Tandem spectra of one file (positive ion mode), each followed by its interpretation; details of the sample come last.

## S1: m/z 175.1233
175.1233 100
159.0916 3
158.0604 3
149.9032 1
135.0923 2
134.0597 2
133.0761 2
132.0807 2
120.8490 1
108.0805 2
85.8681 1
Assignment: C11H15N2+; most likely C11H14N2 as [M+H]+. No structure assigned. (p = 0.76). Elutes at 132 s.
Ranked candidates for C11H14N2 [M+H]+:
C=C(C)C1Cc2ncnc(C)c2C1, p=16%
C=CC1=C(C)C2=CC(C)(C)N2N=C1, p=6%
not listed, p=78%
Assigned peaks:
108.0805: C7H10N+
132.0807: C9H10N+
133.0761: C8H9N2+
135.0923: C8H11N2+
159.0916: C10H11N2+
175.1233: C11H15N2+ (precursor)

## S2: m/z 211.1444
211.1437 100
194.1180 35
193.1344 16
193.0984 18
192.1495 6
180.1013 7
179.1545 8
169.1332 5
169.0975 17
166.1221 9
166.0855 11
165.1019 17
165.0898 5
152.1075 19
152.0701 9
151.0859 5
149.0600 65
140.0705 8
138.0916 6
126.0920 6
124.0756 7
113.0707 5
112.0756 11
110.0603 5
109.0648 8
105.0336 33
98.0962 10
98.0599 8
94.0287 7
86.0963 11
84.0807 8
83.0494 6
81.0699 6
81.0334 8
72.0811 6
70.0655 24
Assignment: C11H19N2O2+; most likely C11H18N2O2 as [M+H]+. No structure assigned. (p = 0.77). Elutes at 132 s.
Assigned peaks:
70.0655: C4H8N+
72.0811: C4H10N+
81.0334: C5H5O+
81.0699: C6H9+
83.0494: C5H7O+
84.0807: C5H10N+
86.0963: C5H12N+
94.0287: C5H4NO+
98.0599: C5H8NO+
98.0962: C6H12N+
105.0336: C7H5O+
109.0648: C7H9O+
110.0603: C6H8NO+
112.0756: C6H10NO+
113.0707: C5H9N2O+
124.0756: C7H10NO+
126.0920: C7H12NO+
138.0916: C8H12NO+
140.0705: C7H10NO2+
151.0859: C8H11N2O+
152.0701: C8H10NO2+
152.1075: C9H14NO+
165.1019: C9H13N2O+
166.1221: C10H16NO+
169.0975: C8H13N2O2+
169.1332: C9H17N2O+
180.1013: C10H14NO2+
193.1344: C11H17N2O+
194.1180: C11H16NO2+
211.1437: C11H19N2O2+ (precursor)

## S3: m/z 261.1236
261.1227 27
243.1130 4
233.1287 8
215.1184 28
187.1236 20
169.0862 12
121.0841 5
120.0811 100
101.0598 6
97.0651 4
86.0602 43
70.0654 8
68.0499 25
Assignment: [M+H]+ of C14H16N2O3; probably cyclo(-L-Phe-D-6-Hyp), O=C1C(Cc2ccccc2)N=C(O)C2(O)CCCN12 or a near isomer. Likely class: Carboxylic acids and derivatives. (p = 0.73). Elutes at 132 s.
Ranked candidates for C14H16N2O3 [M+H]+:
cyclo(-L-Phe-D-6-Hyp), O=C1C(Cc2ccccc2)N=C(O)C2(O)CCCN12, p=15%
cyclo(Phe-4-Hyp), O=C1C(Cc2ccccc2)N=C(O)C2CC(O)CN12, p=15%
3S-hydroxylcyclo(S-Pro-S-Phe), O=C1NC(Cc2ccccc2)C(=O)N2C(O)CCC12, p=8%
not listed, p=62%
Assigned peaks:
68.0499: C4H6N+
70.0654: C4H8N+
86.0602: C4H8NO+
97.0651: C6H9O+
101.0598: C5H9O2+
120.0811: C8H10N+
169.0862: C9H13O3+
187.1236: C12H15N2+
215.1184: C13H15N2O+
233.1287: C13H17N2O2+
243.1130: C14H15N2O2+
261.1227: C14H17N2O3+ (precursor)

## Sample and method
Source: Homo sapiens
MS platform: Q Exactive
Method: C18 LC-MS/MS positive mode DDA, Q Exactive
Treatment: hydrogen peroxide bleaching
Material: tooth crown (enamel and dentin)
Study: phase 3 300 human teeth samples
